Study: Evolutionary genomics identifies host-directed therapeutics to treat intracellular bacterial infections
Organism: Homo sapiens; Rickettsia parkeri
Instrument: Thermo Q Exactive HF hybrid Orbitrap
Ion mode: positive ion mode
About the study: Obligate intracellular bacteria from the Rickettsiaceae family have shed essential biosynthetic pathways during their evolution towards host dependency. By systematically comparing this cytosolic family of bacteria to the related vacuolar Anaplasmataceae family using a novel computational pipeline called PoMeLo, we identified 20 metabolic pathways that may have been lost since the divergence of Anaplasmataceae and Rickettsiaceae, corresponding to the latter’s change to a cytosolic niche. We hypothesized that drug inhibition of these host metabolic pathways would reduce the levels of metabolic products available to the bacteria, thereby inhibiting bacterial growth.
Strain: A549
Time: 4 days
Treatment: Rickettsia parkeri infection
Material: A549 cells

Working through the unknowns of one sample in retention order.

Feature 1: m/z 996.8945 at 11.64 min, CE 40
main peaks [>15%]: 69.0708 [C5H9+]	74.0973	79.0550 [C6H7+]	81.0707 [C6H9+]	83.0863 [C6H11+]	93.0707 [C7H9+]	95.0862 [C7H11+]	109.1016 [C8H13+]	121.1016 [C9H13+]	697.6165 [C46H81O4+]
Best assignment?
Tentative composition C64H118NO6+. (p = 0.74)

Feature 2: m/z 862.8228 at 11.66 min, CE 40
main peaks [>15%]: 67.0552 [C5H7+]	69.0708 [C5H9+]	71.0864 [C5H11+]	81.0707 [C6H9+]	85.1020 [C6H13+]	95.0863 [C7H11+]	563.5423 [C37H71O3+]	565.5571	577.5197	589.5570
Which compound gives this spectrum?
Tentative composition C55H108NO5+.

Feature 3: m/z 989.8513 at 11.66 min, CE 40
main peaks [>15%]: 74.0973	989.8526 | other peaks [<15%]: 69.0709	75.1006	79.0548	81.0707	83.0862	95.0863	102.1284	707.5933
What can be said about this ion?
Tentative composition C63H114NaO6+. Much of the strong signal is not assigned to this ion.

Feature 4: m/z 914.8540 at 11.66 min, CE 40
main peaks [>15%]: 67.0552 [C5H7+]	69.0708 [C5H9+]	71.0864 [C5H11+]	81.0708 [C6H9+]	85.1020 [C6H13+]	95.0862 [C7H11+]	563.5410	565.5569	615.5718	641.5881
Identity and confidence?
C59H112NO5+; most likely C59H108O5 as [M+NH4]+. No structure assigned. (p = 0.87)

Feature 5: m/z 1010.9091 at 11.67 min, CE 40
main peaks [>15%]: 79.0551 [C6H7+]	81.0707 [C6H9+]	83.0863 [C6H11+]	88.1129	93.0706 [C7H9+]	95.0862 [C7H11+]	601.5200	603.5359	711.6299	713.6457
Annotation?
The ion is C65H120NO6+. (p = 0.99)

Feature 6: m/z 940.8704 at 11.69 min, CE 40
main peaks [>15%]: 67.0551 [C5H7+]	69.0708 [C5H9+]	71.0864 [C5H11+]	81.0707 [C6H9+]	83.0863 [C6H11+]	85.1020 [C6H13+]	95.0862 [C7H11+]	563.5416 [C37H71O3+]	591.5727	641.5880
Which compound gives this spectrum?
Tentative composition C61H114NO5+.

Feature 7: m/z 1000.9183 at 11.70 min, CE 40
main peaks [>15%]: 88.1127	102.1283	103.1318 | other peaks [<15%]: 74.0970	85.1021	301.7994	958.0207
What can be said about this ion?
Tentative composition C64H120NO6+. The selected precursor is its M+2 isotope peak. (p = 0.68)

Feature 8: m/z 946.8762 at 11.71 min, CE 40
main peaks [>15%]: 67.0551 [C5H7+]	69.0707 [C5H9+]	81.0708 [C6H9+]	85.1020 [C6H13+]	88.1129	95.0862 [C7H11+]	102.1284	563.5037	647.5979	659.5975
Best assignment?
Tentative composition C60H116NO6+. (p = 0.80)

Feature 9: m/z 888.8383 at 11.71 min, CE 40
main peaks [>15%]: 67.0551 [C5H7+]	69.0708 [C5H9+]	71.0864 [C5H11+]	81.0707 [C6H9+]	83.0863 [C6H11+]	85.1020 [C6H13+]	95.0862 [C7H11+]	565.5562	603.5363	631.5674
What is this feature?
Tentative composition C57H110NO5+. (p = 0.71)

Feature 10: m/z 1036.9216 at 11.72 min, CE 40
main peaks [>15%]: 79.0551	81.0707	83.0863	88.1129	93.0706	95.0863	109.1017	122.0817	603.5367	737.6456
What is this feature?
The ion is C67H120NO6+. Class: Glycerolipids. The selected precursor is its M+2 isotope peak. (p = 0.93)

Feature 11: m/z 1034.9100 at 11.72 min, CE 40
main peaks [>15%]: 79.0550 [C6H7+]	81.0707 [C6H9+]	83.0863 [C6H11+]	91.0550 [C7H7+]	93.0707 [C7H9+]	95.0862 [C7H11+]	97.1021 [C7H13+]	105.0704 [C8H9+]	687.6295	689.6448
Which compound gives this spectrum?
The ion is C67H120NO6+. Class: Glycerolipids. (p = 0.98)

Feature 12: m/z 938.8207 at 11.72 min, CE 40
main peaks [>15%]: 67.0552 [C5H7+]	653.5530 [C43H73O4+]	938.8242 [precursor] | other peaks [<15%]: 69.0708 [C5H9+]	71.0864 [C5H11+]	79.0550 [C6H7+]	81.0708 [C6H9+]	83.0862 [C6H11+]	91.0550 [C7H7+]	95.0863 [C7H11+]
What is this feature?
C60H108NO6+; most likely C60H104O6 as [M+NH4]+. No structure assigned. Class: Glycerolipids. This scan alone may not settle the call. (p = 0.81)

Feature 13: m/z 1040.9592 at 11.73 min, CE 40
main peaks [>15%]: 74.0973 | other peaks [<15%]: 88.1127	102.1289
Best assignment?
Tentative composition C67H126NO6+. This scan alone may not settle the call. (p = 0.85)

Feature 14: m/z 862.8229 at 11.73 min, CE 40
main peaks [>15%]: 67.0551 [C5H7+]	69.0708 [C5H9+]	71.0864 [C5H11+]	81.0708 [C6H9+]	83.0864 [C6H11+]	95.0863 [C7H11+]	577.5206	605.5521 | other peaks [<15%]: 85.1020 [C6H13+]	97.1019 [C7H13+]
Best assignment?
Tentative composition C55H108NO5+. Class: Glycerolipids. (p = 0.88)

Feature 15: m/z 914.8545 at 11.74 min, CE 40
main peaks [>15%]: 67.0551 [C5H7+]	69.0708 [C5H9+]	71.0864 [C5H11+]	81.0707 [C6H9+]	85.1019 [C6H13+]	95.0863 [C7H11+]	591.5725	629.5522 [C41H73O4+]	631.5665	657.5818
What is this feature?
Tentative composition C59H112NO5+.

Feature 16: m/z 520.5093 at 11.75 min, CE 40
main peaks [>15%]: 55.0552 [C4H7+]	67.0552 [C5H7+]	69.0707 [C5H9+]	79.0551 [C6H7+]	81.0707 [C6H9+]	93.0707 [C7H9+]	264.2691	280.2641	502.4988	520.5104 [precursor]
What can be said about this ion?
The ion is C34H66NO2+. (p = 0.99)

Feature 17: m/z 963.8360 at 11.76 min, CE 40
main peaks [>15%]: 963.8369 [precursor] | other peaks [<15%]: 67.0552 [C5H7+]	69.0707 [C5H9+]	74.0974	81.0707 [C6H9+]	83.0863 [C6H11+]	88.1129	95.0863 [C7H11+]	102.1283	301.7941
Best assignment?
Tentative composition C61H112NaO6+. (p = 0.50)

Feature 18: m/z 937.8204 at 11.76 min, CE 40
main peaks [>15%]: 937.8216 [precursor] | other peaks [<15%]: 67.0550 [C5H7+]	69.0709 [C5H9+]	71.0865 [C5H11+]	81.0707 [C6H9+]	83.0865 [C6H11+]	88.1129	95.0863 [C7H11+]	109.1023 [C8H13+]	301.7737
Which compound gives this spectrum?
Tentative composition C59H110NaO6+. (p = 0.80)

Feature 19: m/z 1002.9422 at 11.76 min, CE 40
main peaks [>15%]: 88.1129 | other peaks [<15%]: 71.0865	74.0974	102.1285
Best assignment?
Tentative composition C64H124NO6+. (p = 0.83)

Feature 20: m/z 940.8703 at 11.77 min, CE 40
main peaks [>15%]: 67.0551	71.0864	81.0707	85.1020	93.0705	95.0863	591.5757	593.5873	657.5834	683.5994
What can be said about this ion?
Small ions: 95.0863 C7H11+, 93.0705 C7H9+, 85.1020 C6H13+, 81.0707 C6H9+, 71.0864 C5H11+, 67.0551 C5H7+.

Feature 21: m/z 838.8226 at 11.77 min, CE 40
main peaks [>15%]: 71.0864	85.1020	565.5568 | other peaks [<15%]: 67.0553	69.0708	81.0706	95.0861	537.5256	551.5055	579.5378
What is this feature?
The ion is C53H108NO5+.

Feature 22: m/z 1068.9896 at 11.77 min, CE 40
main peaks [>15%]: 102.1284 | other peaks [<15%]: 74.0973	85.1020 [C6H13+]	88.1129	301.7867
Best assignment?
Tentative composition C69H130NO6+. This scan alone may not settle the call. (p = 0.71)

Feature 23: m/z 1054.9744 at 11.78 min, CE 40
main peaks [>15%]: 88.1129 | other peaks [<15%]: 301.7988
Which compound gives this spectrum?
Tentative composition C68H128NO6+. This scan alone may not settle the call. (p = 0.70)

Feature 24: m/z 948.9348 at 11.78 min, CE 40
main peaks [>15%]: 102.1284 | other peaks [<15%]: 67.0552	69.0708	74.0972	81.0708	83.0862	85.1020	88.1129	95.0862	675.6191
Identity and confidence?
Small ions: 102.1284 C6H16N+, 85.1020 C6H13+.

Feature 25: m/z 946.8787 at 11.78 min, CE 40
main peaks [>15%]: 67.0551 [C5H7+]	69.0708 [C5H9+]	74.0973	81.0707 [C6H9+]	83.0863 [C6H11+]	95.0863 [C7H11+]	549.4887	647.5983	673.6143	675.6299
What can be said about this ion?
The ion is C60H116NO6+. Class: Glycerolipids. (p = 0.98)

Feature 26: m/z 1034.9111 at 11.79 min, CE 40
main peaks [>15%]: 79.0550 [C6H7+]	81.0707 [C6H9+]	83.0864 [C6H11+]	91.0550 [C7H7+]	93.0706 [C7H9+]	95.0863 [C7H11+]	689.6450 | other peaks [<15%]: 105.0704 [C8H9+]	131.0859 [C10H11+]	623.5038
Best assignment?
The ion is C67H120NO6+. Class: Glycerolipids. (p = 0.98)

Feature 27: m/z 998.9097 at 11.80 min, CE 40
main peaks [>15%]: 69.0708 [C5H9+]	79.0551 [C6H7+]	81.0707 [C6H9+]	83.0863 [C6H11+]	93.0706 [C7H9+]	95.0863 [C7H11+]	109.1018 [C8H13+]	589.5203	603.5356	699.6303
Identity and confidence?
The ion is C64H120NO6+. Class: Glycerolipids. (p = 0.92)

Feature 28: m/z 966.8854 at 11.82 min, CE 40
main peaks [>15%]: 67.0551 [C5H7+]	69.0707 [C5H9+]	71.0864 [C5H11+]	81.0708 [C6H9+]	85.1020 [C6H13+]	91.0549 [C7H7+]	95.0863 [C7H11+]	593.5866	619.6042 [C41H79O3+]	709.6115
What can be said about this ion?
Tentative composition C63H116NO5+. This ion alone may not settle the call. (p = 0.89)

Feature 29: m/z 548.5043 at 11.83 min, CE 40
main peaks [>15%]: 107.0498 [C7H7O+]	149.0600 [C9H9O2+]	163.1123 [C11H15O+] | other peaks [<15%]: 57.0708 [C4H9+]	71.0864	85.1019	121.0656 [C8H9O+]	167.0704 [C9H11O3+]	205.1228	419.3529
Best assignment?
[M+NH4]+ of C35H62O3; probably Irganox 1076, CCCCCCCCCCCCCCCCCCOC(=O)CCc1cc(C(C)(C)C)c(O)c(C(C)(C)C)c1 or a near isomer. Class: Fatty Acyls. (p = 0.82).
Possible structures for C35H62O3 [M+NH4]+ (probability): Irganox 1076, CCCCCCCCCCCCCCCCCCOC(=O)CCc1cc(C(C)(C)C)c(O)c(C(C)(C)C)c1, p=0.82; other, p=0.18

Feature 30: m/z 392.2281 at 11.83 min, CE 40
main peaks [>15%]: 113.0603 [C6H9O2+] | other peaks [<15%]: 69.0344 [C4H5O+]	149.0236 [C8H5O3+]	150.0270	301.7783
Which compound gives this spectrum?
Tentatively C=C(C)C(=O)OCCOCCOCCOCCOCCOC(=O)C(=C)C (C18H30O8, [M+NH4]+). (p = 0.68).
Possible structures for C18H30O8 [M+NH4]+ (probability): C=C(C)C(=O)OCCOCCOCCOCCOCCOC(=O)C(=C)C, p=0.68; other, p=0.32

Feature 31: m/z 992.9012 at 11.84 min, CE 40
main peaks [>15%]: 69.0709 [C5H9+]	71.0865 [C5H11+]	79.0551 [C6H7+]	81.0707 [C6H9+]	85.1020 [C6H13+]	88.1129	91.0552 [C7H7+]	95.0864 [C7H11+]	647.6349	735.6252
Identity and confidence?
Tentative composition C65H118NO5+. (p = 0.59)

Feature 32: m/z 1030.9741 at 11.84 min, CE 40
main peaks [>15%]: 102.1284 | other peaks [<15%]: 74.0973	85.1020 [C6H13+]	88.1129	210.1099
Annotation?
Tentative composition C66H128NO6+. Class: Glycerolipids. (p = 0.86)

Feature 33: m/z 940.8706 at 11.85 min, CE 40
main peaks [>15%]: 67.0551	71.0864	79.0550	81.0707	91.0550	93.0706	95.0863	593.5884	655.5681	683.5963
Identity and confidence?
Small ions: 95.0863 C7H11+, 93.0706 C7H9+, 91.0550 C7H7+, 81.0707 C6H9+, 79.0550 C6H7+, 71.0864 C5H11+, 67.0551 C5H7+. Often a marker: 91.0550 (benzyl or tropylium); isomers are possible.

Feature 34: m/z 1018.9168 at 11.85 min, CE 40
main peaks [>15%]: 71.0865 [C5H11+]	79.0551 [C6H7+]	81.0706 [C6H9+]	83.0864 [C6H11+]	85.1020 [C6H13+]	88.1129	91.0549 [C7H7+]	95.0863 [C7H11+]	97.1019 [C7H13+]	673.6506
Annotation?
Tentative composition C67H120NO5+. (p = 0.68)
